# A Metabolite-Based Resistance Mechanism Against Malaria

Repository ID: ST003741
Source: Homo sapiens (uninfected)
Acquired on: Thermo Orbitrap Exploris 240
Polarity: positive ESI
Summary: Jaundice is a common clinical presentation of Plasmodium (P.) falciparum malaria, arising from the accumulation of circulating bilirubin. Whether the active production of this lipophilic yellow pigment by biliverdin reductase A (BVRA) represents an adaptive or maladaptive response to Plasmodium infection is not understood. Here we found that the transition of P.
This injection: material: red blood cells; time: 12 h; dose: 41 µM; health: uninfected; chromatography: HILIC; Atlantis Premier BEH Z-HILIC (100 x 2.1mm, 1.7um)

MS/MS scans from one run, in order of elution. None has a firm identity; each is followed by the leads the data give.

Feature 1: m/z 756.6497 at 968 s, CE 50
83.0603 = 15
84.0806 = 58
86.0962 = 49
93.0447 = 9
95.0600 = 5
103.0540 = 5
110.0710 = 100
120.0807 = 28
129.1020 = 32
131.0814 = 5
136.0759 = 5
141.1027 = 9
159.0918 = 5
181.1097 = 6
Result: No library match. No formula scored well. Fragments with one fitting formula: 136.0759 C8H10NO+, 129.1020 C6H13N2O+, 120.0807 C8H10N+, 110.0710 C5H8N3+, 103.0540 C8H7+, 93.0447 C5H5N2+, 86.0962 C5H12N+, 84.0806 C5H10N+, 83.0603 C4H7N2+. The spectrum may be mixed.

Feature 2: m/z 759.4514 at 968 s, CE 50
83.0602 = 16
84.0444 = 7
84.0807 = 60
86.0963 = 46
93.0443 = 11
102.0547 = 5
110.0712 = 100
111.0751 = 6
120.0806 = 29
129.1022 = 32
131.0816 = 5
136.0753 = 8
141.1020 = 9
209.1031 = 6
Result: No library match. No formula scored well. Fragments with one fitting formula: 141.1020 C7H13N2O+, 136.0753 C8H10NO+, 129.1022 C6H13N2O+, 120.0806 C8H10N+, 110.0712 C5H8N3+, 93.0443 C5H5N2+, 86.0963 C5H12N+, 84.0807 C5H10N+, 84.0444 C4H6NO+, 83.0602 C4H7N2+. The spectrum may be mixed.

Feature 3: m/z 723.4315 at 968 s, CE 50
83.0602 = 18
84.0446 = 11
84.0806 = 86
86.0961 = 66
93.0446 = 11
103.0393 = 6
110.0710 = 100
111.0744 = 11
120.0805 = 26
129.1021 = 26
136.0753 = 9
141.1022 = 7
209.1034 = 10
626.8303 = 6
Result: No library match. Candidate ion formulas, none certain: C40H59N4O8+, score 0.08. Fragments with one fitting formula: 141.1022 C7H13N2O+, 136.0753 C8H10NO+, 129.1021 C6H13N2O+, 120.0805 C8H10N+, 110.0710 C5H8N3+, 103.0393 C4H7O3+, 93.0446 C5H5N2+, 86.0961 C5H12N+, 84.0806 C5H10N+, 84.0446 C4H6NO+, 83.0602 C4H7N2+. The spectrum may be mixed.

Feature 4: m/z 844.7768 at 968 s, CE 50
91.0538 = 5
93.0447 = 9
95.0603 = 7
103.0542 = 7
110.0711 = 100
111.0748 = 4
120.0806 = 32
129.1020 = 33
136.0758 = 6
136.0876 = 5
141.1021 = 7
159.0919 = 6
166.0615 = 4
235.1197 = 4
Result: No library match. No formula scored well. Fragments with one fitting formula: 159.0919 C10H11N2+, 141.1021 C7H13N2O+, 136.0758 C8H10NO+, 129.1020 C6H13N2O+, 120.0806 C8H10N+, 110.0711 C5H8N3+, 103.0542 C8H7+, 95.0603 C5H7N2+, 93.0447 C5H5N2+. The spectrum may be mixed.

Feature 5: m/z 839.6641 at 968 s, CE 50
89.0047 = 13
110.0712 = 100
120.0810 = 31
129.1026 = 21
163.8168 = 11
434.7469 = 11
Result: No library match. No formula scored well. Fragments with one fitting formula: 120.0810 C8H10N+, 110.0712 C5H8N3+. The spectrum may be mixed.

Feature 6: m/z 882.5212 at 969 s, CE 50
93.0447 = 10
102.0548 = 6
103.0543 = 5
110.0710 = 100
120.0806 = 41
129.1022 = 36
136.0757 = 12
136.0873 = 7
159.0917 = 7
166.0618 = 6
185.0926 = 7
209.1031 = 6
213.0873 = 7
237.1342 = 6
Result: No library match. No formula scored well. Fragments with one fitting formula: 159.0917 C10H11N2+, 136.0757 C8H10NO+, 129.1022 C6H13N2O+, 120.0806 C8H10N+, 110.0710 C5H8N3+, 103.0543 C8H7+, 102.0548 C4H8NO2+, 93.0447 C5H5N2+. The spectrum may be mixed.

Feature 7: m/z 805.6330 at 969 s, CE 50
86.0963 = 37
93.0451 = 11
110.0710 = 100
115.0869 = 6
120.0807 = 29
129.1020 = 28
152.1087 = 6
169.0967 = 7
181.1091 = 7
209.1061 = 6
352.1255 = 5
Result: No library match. No formula scored well. Fragments with one fitting formula: 169.0967 C8H13N2O2+, 129.1020 C6H13N2O+, 120.0807 C8H10N+, 115.0869 C5H11N2O+, 110.0710 C5H8N3+, 86.0963 C5H12N+. The spectrum may be mixed.

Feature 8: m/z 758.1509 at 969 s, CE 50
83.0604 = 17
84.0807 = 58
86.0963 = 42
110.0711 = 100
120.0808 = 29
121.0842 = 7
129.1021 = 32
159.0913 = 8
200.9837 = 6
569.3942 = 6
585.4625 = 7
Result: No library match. No formula scored well. Fragments with one fitting formula: 159.0913 C10H11N2+, 129.1021 C6H13N2O+, 120.0808 C8H10N+, 110.0711 C5H8N3+, 86.0963 C5H12N+, 84.0807 C5H10N+, 83.0604 C4H7N2+. The spectrum may be mixed.

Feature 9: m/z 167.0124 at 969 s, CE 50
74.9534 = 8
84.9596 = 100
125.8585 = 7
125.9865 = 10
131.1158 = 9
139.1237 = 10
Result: Likely inorganic or metal-containing ion. (p = 0.65)

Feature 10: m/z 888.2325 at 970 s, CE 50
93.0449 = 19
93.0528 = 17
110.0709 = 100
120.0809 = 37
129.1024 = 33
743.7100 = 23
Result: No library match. No formula scored well. Fragments with one fitting formula: 129.1024 C6H13N2O+, 120.0809 C8H10N+, 110.0709 C5H8N3+, 93.0449 C5H5N2+. The spectrum may be mixed.

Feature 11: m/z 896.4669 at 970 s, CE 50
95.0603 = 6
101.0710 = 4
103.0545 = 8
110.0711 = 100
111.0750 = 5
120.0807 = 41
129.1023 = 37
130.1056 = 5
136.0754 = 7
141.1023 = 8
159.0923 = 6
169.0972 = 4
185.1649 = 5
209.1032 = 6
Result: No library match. No formula scored well. Fragments with one fitting formula: 141.1023 C7H13N2O+, 136.0754 C8H10NO+, 129.1023 C6H13N2O+, 120.0807 C8H10N+, 110.0711 C5H8N3+, 103.0545 C8H7+, 95.0603 C5H7N2+. The spectrum may be mixed.

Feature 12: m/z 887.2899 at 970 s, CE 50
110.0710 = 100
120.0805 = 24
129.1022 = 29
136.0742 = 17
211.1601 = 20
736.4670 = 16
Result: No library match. No formula scored well. Fragments with one fitting formula: 129.1022 C6H13N2O+, 120.0805 C8H10N+, 110.0710 C5H8N3+. The spectrum may be mixed.

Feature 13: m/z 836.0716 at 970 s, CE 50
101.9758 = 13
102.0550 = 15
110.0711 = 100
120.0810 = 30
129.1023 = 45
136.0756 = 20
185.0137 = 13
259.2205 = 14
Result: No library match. No formula scored well. Fragments with one fitting formula: 136.0756 C8H10NO+, 129.1023 C6H13N2O+, 120.0810 C8H10N+, 110.0711 C5H8N3+, 102.0550 C4H8NO2+. The spectrum may be mixed.

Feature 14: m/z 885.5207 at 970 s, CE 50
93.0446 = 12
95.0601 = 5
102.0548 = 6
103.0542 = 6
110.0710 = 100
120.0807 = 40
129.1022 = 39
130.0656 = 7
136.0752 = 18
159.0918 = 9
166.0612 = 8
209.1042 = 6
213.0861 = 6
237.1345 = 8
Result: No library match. No formula scored well. Fragments with one fitting formula: 159.0918 C10H11N2+, 136.0752 C8H10NO+, 129.1022 C6H13N2O+, 120.0807 C8H10N+, 110.0710 C5H8N3+, 103.0542 C8H7+, 102.0548 C4H8NO2+, 95.0601 C5H7N2+, 93.0446 C5H5N2+. The spectrum may be mixed.

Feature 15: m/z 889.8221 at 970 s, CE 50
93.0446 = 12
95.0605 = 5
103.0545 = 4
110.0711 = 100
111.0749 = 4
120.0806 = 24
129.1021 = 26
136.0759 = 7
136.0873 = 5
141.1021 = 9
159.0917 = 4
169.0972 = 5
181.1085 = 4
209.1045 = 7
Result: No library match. No formula scored well. Fragments with one fitting formula: 169.0972 C8H13N2O2+, 141.1021 C7H13N2O+, 136.0759 C8H10NO+, 129.1021 C6H13N2O+, 120.0806 C8H10N+, 110.0711 C5H8N3+, 93.0446 C5H5N2+. The spectrum may be mixed.
